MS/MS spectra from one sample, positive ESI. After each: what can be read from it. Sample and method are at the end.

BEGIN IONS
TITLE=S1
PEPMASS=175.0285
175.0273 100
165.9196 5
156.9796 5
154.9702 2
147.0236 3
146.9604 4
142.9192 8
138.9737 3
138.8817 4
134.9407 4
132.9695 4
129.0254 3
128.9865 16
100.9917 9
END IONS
Reads as inorganic or metal-containing ion. (p = 0.65). Observed at 181 s.

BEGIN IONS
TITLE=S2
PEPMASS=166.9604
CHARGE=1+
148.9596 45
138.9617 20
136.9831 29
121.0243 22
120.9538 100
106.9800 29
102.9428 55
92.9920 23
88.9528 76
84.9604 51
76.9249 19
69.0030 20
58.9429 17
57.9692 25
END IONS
Reads as inorganic or metal-containing ion. (p = 0.65). Observed at 184 s.

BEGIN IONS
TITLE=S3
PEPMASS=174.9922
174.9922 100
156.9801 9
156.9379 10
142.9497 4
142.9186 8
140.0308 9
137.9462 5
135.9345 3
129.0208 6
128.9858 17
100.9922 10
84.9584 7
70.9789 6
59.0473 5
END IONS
Reads as inorganic or metal-containing ion. (p = 0.65). Observed at 185 s.

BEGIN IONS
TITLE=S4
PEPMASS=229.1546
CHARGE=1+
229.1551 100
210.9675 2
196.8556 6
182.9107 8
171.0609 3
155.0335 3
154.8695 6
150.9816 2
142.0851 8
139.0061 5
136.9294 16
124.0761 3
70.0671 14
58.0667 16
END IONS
Tentative composition C11H21N2O3+. This spectrum alone may not be enough to confirm it. Observed at 186 s.

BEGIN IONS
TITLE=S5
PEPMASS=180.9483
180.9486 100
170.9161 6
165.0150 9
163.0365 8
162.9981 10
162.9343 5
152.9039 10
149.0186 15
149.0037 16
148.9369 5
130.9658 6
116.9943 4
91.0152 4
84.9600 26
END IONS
Reads as inorganic or metal-containing ion. A better scan would help confirm this. (p = 0.78). Observed at 188 s.

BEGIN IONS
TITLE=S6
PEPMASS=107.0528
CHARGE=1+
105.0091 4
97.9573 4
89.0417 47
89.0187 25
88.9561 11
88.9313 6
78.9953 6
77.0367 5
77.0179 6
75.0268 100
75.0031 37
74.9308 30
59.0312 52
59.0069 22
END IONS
Tentative composition C4H11OS+. Some main peaks are unassigned, so the spectrum may be mixed. Observed at 190 s.

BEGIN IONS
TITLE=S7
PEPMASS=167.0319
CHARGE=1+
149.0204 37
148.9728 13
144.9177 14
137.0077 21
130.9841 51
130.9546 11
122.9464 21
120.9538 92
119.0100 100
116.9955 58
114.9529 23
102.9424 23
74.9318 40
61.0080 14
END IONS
Reads as inorganic or metal-containing ion. (p = 0.80). Observed at 190 s.

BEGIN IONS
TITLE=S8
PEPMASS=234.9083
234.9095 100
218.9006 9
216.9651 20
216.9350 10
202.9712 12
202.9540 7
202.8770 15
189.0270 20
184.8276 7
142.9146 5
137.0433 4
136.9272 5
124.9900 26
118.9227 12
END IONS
Reads as inorganic or metal-containing ion. (p = 0.65). Observed at 190 s.

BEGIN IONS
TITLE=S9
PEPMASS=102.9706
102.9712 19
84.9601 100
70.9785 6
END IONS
Reads as inorganic or metal-containing ion. (p = 0.80). Observed at 191 s.

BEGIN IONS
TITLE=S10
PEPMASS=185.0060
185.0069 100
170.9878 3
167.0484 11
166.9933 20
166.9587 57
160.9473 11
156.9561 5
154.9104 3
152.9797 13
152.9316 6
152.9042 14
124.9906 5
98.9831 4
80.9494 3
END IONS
Reads as inorganic or metal-containing ion. (p = 0.65). Observed at 193 s.

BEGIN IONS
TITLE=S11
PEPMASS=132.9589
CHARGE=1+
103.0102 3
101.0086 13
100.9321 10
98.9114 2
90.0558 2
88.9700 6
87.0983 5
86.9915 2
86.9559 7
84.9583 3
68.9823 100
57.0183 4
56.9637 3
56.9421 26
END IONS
Reads as inorganic or metal-containing ion. (p = 0.80). Observed at 194 s.

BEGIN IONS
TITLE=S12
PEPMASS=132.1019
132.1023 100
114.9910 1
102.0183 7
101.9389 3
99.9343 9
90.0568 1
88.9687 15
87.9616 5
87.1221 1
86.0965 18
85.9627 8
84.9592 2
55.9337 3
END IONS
Ion formula C6H14NO2+; adduct and structure open. A better scan would help confirm this. Observed at 195 s.

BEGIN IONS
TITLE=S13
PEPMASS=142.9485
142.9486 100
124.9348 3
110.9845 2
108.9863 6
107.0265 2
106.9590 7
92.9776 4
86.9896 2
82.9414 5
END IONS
Reads as inorganic or metal-containing ion. (p = 0.65). Observed at 195 s.

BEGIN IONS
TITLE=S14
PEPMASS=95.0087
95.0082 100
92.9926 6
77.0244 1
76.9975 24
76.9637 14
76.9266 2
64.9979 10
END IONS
Losses from the precursor: H2O to 76.9975, CH2O to 64.9979. Observed at 198 s.

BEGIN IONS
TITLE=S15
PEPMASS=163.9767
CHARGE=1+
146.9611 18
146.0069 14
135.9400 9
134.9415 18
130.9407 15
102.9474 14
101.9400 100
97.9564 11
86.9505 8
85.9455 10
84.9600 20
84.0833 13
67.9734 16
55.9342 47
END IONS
Reads as inorganic or metal-containing ion. (p = 0.80). Observed at 208 s.

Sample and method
Organism or sample type: Mus musculus
Acquired on: 6545 Q-TOF LC/MS
Study design: Bronchoalveolar lavage fluid from mice with or without induced acute respiratory distress syndrome (ARDS) was profiled by untargeted metabolomics. ARDS mice were treated with engineered extracellular vesicles carrying IL10 or IL4, compared with LPS-only and sham groups and healthy controls.
Material: bronchoalveolar lavage fluid
Health: ARDS model
Latitude and longitude as deposited: 40.00 N, 83.02 W
Extract: chloroform-methanol-water (1:3:1)
Treatment: LPS-induced ARDS, no EV
Study: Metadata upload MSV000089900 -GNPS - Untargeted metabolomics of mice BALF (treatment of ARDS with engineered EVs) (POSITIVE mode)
